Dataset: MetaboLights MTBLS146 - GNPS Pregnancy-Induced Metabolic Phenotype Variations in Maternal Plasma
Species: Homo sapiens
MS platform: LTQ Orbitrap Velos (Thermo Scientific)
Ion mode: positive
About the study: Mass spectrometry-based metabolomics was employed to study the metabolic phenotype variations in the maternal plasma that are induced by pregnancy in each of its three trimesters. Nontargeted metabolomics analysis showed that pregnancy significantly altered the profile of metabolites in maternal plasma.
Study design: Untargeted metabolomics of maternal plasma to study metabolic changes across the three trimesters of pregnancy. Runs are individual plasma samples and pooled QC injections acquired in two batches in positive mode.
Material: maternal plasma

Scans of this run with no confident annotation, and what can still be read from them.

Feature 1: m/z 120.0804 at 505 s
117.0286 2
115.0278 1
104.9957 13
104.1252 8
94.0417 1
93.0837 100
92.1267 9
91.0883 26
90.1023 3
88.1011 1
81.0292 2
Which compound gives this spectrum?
Ion formula probably C8H10N+. This scan alone may not settle the call. Some main peaks are unassigned, so the spectrum may be mixed.

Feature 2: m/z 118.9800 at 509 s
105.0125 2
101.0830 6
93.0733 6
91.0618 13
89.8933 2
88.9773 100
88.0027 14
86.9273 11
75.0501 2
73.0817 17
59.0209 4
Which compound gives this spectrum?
Likely inorganic or metal-containing ion. This scan alone may not settle the call.

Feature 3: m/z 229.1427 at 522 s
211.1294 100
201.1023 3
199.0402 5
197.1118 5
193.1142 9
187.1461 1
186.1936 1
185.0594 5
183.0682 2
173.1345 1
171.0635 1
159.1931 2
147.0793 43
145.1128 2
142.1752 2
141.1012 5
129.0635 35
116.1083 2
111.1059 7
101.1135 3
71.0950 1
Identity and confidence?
Ion C12H21O4+, likely [M+H]+ of C12H20O4; structure open.

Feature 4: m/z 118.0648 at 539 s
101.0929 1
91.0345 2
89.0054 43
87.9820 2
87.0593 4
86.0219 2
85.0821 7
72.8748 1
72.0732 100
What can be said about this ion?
Ion formula probably C8H8N+. This scan alone may not settle the call. Some main peaks are unassigned, so the spectrum may be mixed.

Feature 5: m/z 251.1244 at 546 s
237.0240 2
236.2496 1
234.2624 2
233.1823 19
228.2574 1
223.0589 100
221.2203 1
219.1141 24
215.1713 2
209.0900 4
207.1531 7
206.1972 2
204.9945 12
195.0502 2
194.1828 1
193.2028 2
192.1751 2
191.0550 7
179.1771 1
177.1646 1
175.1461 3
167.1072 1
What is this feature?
Ion formula probably C12H20NaO4+. Another ion of the same compound would help confirm this. Some main peaks are unassigned, so the spectrum may be mixed.

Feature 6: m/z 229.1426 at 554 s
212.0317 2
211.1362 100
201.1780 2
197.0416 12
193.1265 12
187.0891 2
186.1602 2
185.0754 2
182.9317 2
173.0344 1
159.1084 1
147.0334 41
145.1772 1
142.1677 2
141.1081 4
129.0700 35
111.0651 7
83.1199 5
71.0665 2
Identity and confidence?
Ion formula probably C12H21O4+. This scan alone may not settle the call. Some main peaks are unassigned, so the spectrum may be mixed.

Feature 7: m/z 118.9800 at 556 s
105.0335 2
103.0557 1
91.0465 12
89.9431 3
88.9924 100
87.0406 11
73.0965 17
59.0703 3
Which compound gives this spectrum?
Likely inorganic or metal-containing ion. This scan alone may not settle the call.

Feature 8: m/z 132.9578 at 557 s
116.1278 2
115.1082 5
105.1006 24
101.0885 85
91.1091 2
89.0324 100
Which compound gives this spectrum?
Likely inorganic or metal-containing ion. This scan alone may not settle the call.

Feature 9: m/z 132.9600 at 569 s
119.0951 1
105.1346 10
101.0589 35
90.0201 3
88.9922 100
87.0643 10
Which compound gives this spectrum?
Likely inorganic or metal-containing ion. This scan alone may not settle the call.

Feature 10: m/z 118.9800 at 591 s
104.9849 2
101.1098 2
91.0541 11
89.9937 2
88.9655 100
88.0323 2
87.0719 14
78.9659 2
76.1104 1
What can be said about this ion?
Likely inorganic or metal-containing ion. This scan alone may not settle the call.

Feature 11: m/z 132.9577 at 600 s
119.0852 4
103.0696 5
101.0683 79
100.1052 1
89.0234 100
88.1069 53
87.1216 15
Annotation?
Likely inorganic or metal-containing ion. This scan alone may not settle the call.

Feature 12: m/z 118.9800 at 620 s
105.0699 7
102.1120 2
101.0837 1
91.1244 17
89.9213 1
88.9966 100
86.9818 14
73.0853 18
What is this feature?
Likely inorganic or metal-containing ion. This scan alone may not settle the call.

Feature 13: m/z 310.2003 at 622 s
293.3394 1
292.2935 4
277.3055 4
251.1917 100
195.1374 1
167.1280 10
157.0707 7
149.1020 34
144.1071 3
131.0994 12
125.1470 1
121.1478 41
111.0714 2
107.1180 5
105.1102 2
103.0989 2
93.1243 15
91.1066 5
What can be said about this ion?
Ion formula C15H29NNaO4+; adduct and structure open. Another ion of the same compound would help confirm this. Some main peaks are unassigned, so the spectrum may be mixed.

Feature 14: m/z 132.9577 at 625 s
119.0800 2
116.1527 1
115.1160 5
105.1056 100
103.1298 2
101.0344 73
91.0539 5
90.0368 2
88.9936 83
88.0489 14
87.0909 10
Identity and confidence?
Likely inorganic or metal-containing ion. This scan alone may not settle the call.

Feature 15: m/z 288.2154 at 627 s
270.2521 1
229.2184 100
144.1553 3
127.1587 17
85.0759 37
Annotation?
Ion formula probably C15H30NO4+. This scan alone may not settle the call.
Peak formulas, by exact mass: 229.2184 C14H29O2+ (loss of CHNO2)

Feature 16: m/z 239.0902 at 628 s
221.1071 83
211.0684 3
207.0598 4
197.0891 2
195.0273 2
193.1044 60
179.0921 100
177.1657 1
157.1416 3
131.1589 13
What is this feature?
Ion formula probably C12H15O5+. This scan alone may not settle the call. Some main peaks are unassigned, so the spectrum may be mixed.
